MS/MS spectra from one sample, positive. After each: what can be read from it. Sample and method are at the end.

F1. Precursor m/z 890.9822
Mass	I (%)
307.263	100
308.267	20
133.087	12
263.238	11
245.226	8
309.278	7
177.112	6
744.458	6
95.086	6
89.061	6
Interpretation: Fragments with one fitting formula: 95.086 C7H11+. Elutes at 10.8 min.

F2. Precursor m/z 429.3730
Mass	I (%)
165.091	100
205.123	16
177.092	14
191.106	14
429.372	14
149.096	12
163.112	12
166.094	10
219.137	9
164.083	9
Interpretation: Likely formula C29H48O2 ([M+H]+, ion C29H49O2+). Class: Prenol lipids. (p = 0.74). Elutes at 13.2 min.
Fragment ions: 149.096 C10H13O+; 163.112 C11H15O+; 165.091 C10H13O2+; 177.092 C11H13O2+; 191.106 C12H15O2+; 205.123 C13H17O2+; 219.137 C14H19O2+; 429.372 precursor
Chance of each structure for C29H48O2 [M+H]+: C=C(C)CCCC(C)CCCC(C)CCCC1(C)CCc2c(C)c(O)c(C)c(C)c2O1 0.30; C=C(C)C(CCC(C)CCCC(C)C)CCC1(C)CCc2c(C)c(O)c(C)c(C)c2O1 0.03; none of these 0.67

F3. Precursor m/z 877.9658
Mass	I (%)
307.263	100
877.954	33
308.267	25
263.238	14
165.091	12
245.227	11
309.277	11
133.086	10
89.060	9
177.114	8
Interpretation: Fragments with one fitting formula: 89.060 C4H9O2+. Elutes at 10.8 min.

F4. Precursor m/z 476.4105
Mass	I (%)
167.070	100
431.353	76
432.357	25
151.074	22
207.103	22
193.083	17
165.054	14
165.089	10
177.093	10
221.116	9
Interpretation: Mass differences fit C2H7N to 431.353. Candidate ion formulas, none certain: C30H54NO3+ 0.70. Top candidate: [M+H]+ of C30H53NO3. Under C30H54NO3+: assigned ions: 431.353 C28H47O3+, 207.103 C12H15O3+, 167.070 C9H11O3+, 165.054 C9H9O3+. Elutes at 10.6 min.

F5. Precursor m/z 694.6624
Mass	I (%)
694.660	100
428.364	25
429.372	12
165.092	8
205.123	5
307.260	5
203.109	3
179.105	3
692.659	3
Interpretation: Fragments with one fitting formula: 165.092 C10H13O2+. Candidate ion formulas, none certain: C44H89NO2P+ 0.11. Elutes at 9.8 min.

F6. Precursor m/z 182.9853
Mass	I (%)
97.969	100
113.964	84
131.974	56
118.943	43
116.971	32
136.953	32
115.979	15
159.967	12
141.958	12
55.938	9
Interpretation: Likely inorganic or metal-containing ion. (p = 0.80). Elutes at 13.5 min.

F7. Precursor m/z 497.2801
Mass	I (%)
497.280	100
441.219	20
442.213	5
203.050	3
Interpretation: Likely formula C28H43O4P ([M+Na]+, ion C28H43NaO4P+). Class: Organic phosphoric acids and derivatives. Another ion of the same compound would help confirm this. (p = 0.84). Elutes at 8.3 min.
Fragment ions: 441.219 C24H35NaO4P+ (C4H8 lost); 497.280 precursor

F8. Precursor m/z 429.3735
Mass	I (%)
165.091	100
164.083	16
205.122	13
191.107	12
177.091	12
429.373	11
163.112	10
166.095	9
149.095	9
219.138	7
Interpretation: Likely formula C29H48O2 ([M+H]+, ion C29H49O2+). Class: Prenol lipids. (p = 0.74). Elutes at 10.2 min.
Fragment ions: 149.095 C10H13O+; 163.112 C11H15O+; 164.083 C10H12O2+•; 165.091 C10H13O2+; 177.091 C11H13O2+; 191.107 C12H15O2+; 205.122 C13H17O2+; 219.138 C14H19O2+; 429.373 precursor
Chance of each structure for C29H48O2 [M+H]+: C=C(C)CCCC(C)CCCC(C)CCCC1(C)CCc2c(C)c(O)c(C)c(C)c2O1 0.30; C=C(C)C(CCC(C)CCCC(C)C)CCC1(C)CCc2c(C)c(O)c(C)c(C)c2O1 0.03; none of these 0.67

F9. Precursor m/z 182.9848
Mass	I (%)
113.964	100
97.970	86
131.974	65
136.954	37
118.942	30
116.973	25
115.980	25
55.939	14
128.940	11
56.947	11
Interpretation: Likely inorganic or metal-containing ion. (p = 0.80). Elutes at 13.4 min.

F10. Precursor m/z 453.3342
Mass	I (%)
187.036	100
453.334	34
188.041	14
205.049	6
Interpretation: Tentative composition C28H46NaO3+. (p = 0.58). Elutes at 10.3 min.
Fragment ions: 187.036 C9H8NaO3+; 453.334 precursor
Chance of each structure for C28H46O3 [M+Na]+: Cc1c(O)cc2c(c1C=O)OC(C)(CCCC(C)CCCC(C)CCCC(C)C)CC2 0.11; Cc1cc(O)c(C=O)c2c1OC(C)(CCCC(C)CCCC(C)CCCC(C)C)CC2 0.10; CC(=O)c1c(O)ccc2c1OC(C)(CCCC(C)CCCC(C)CCCC(C)C)CC2 0.06; CC(=O)c1cc2c(cc1O)OC(C)(CCCC(C)CCCC(C)CCCC(C)C)CC2 0.04; none of these 0.69

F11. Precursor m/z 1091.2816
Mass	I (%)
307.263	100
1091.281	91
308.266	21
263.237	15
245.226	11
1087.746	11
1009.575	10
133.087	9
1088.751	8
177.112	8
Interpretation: Unassigned. Elutes at 11.5 min.

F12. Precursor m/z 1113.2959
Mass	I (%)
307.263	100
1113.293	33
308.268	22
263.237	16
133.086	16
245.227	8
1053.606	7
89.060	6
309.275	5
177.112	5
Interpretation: Fragments with one fitting formula: 89.060 C4H9O2+. Elutes at 10.8 min.

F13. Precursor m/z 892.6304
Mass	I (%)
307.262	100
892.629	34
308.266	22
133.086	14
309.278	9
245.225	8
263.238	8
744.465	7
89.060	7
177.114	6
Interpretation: Fragments with one fitting formula: 89.060 C4H9O2+. Elutes at 10.6 min.

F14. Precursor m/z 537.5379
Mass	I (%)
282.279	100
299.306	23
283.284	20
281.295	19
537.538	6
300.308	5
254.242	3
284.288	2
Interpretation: [M+H]+ of C34H68N2O2; a weak lead is N-[2-(hexadecanoylamino)ethyl]hexadecanamide, CCCCCCCCCCCCCCCC(=O)NCCNC(=O)CCCCCCCCCCCCCCC or something close to it. Class: Fatty Acyls. (p = 0.68). Elutes at 11.9 min.
Fragment ions: 281.295 C18H37N2+; 282.279 C18H36NO+; 299.306 C18H39N2O+; 537.538 precursor
Chance of each structure for C34H68N2O2 [M+H]+: N-[2-(hexadecanoylamino)ethyl]hexadecanamide, CCCCCCCCCCCCCCCC(=O)NCCNC(=O)CCCCCCCCCCCCCCC 0.68; none of these 0.32

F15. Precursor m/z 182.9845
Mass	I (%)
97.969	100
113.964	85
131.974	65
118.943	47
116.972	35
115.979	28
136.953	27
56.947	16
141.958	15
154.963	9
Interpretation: Likely inorganic or metal-containing ion. (p = 0.80). Elutes at 13.5 min.

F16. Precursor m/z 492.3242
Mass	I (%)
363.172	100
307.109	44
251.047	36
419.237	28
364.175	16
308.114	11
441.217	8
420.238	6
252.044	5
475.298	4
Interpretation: Tentatively bis(2,4-ditert-butylphenyl) hydrogen phosphate, CC(C)(C)c1ccc(OP(=O)(O)Oc2ccc(C(C)(C)C)cc2C(C)(C)C)c(C(C)(C)C)c1 (C28H43O4P, [M+NH4]+). Class: Organic phosphoric acids and derivatives. (p = 0.64). Elutes at 8.3 min.
Fragment ions: 251.047 C12H12O4P+; 307.109 C16H20O4P+ (C12H27N lost); 363.172 C20H28O4P+ (C8H19N lost); 419.237 C24H36O4P+ (C4H11N lost); 475.298 C28H44O4P+ (NH3 lost)
Chance of each structure for C28H43O4P [M+NH4]+: bis(2,4-ditert-butylphenyl) hydrogen phosphate, CC(C)(C)c1ccc(OP(=O)(O)Oc2ccc(C(C)(C)C)cc2C(C)(C)C)c(C(C)(C)C)c1 0.64; bis(2,6-ditert-butylphenyl) hydrogen phosphate, CC(C)(C)c1cccc(C(C)(C)C)c1OP(=O)(O)Oc1c(C(C)(C)C)cccc1C(C)(C)C 0.04; bis(3,5-ditert-butylphenyl) hydrogen phosphate, CC(C)(C)c1cc(OP(=O)(O)Oc2cc(C(C)(C)C)cc(C(C)(C)C)c2)cc(C(C)(C)C)c1 0.03; none of these 0.29

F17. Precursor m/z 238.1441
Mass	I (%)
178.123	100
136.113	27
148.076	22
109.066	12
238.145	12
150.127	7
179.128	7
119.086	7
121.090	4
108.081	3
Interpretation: Likely formula C13H19NO3 ([M+H]+, ion C13H20NO3+). (p = 0.86). Elutes at 5.4 min.
Fragment ions: 119.086 C9H11+ (C4H9NO3 lost); 136.113 C9H14N+ (C4H6O3 lost); 148.076 C9H10NO+ (C4H10O2 lost); 150.127 C10H16N+ (C3H4O3 lost); 178.123 C11H16NO+ (C2H4O2 lost); 238.145 precursor

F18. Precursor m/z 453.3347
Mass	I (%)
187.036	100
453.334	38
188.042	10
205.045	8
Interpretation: Tentative composition C28H46NaO3+. (p = 0.58). Elutes at 10.1 min.
Fragment ions: 187.036 C9H8NaO3+; 453.334 precursor
Chance of each structure for C28H46O3 [M+Na]+: Cc1c(O)cc2c(c1C=O)OC(C)(CCCC(C)CCCC(C)CCCC(C)C)CC2 0.11; Cc1cc(O)c(C=O)c2c1OC(C)(CCCC(C)CCCC(C)CCCC(C)C)CC2 0.10; CC(=O)c1c(O)ccc2c1OC(C)(CCCC(C)CCCC(C)CCCC(C)C)CC2 0.06; CC(=O)c1cc2c(cc1O)OC(C)(CCCC(C)CCCC(C)CCCC(C)C)CC2 0.04; none of these 0.69

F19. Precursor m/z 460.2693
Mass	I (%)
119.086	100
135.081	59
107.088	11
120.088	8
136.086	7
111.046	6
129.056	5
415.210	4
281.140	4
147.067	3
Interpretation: Fragments with one fitting formula: 135.081 C9H11O+, 129.056 C6H9O3+, 119.086 C9H11+. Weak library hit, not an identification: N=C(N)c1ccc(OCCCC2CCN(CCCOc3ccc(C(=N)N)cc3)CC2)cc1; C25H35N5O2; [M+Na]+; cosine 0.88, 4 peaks. Elutes at 6.3 min.

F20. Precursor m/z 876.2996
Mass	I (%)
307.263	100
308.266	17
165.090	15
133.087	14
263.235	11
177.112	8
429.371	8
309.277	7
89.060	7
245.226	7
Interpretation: Fragments with one fitting formula: 89.060 C4H9O2+. Elutes at 10.8 min.

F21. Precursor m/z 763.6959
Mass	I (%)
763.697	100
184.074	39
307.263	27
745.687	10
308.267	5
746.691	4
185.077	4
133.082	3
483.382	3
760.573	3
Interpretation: Mass differences fit H2O to 745.687. Elutes at 10.7 min.

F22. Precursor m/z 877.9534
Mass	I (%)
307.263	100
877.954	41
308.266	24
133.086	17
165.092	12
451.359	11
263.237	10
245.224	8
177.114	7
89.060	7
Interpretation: Fragments with one fitting formula: 165.092 C10H13O2+, 89.060 C4H9O2+. Elutes at 10.9 min.

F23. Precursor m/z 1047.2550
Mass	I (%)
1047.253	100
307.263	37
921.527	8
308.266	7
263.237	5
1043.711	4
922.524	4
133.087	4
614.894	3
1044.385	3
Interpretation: Unassigned. Elutes at 12.8 min.

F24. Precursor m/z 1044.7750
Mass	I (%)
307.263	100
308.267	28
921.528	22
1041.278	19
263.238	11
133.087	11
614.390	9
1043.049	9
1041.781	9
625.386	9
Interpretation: Not annotated. Elutes at 12.7 min.

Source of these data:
Source given for the study: food metagenome
Instrument: maXis
Preparation in this study: Standard ethanol extraction of liquid foods; C18 reversed-phase UHPLC on a Bruker maXis Impact, positive polarity data-dependent MS/MS.
Study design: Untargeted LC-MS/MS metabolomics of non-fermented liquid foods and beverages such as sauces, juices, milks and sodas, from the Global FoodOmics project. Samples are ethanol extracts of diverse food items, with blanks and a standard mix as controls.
Material: Water_tap
Extract: ethanol
Method: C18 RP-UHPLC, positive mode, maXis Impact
Title: GFOP - Food - Plate8 normalLQ
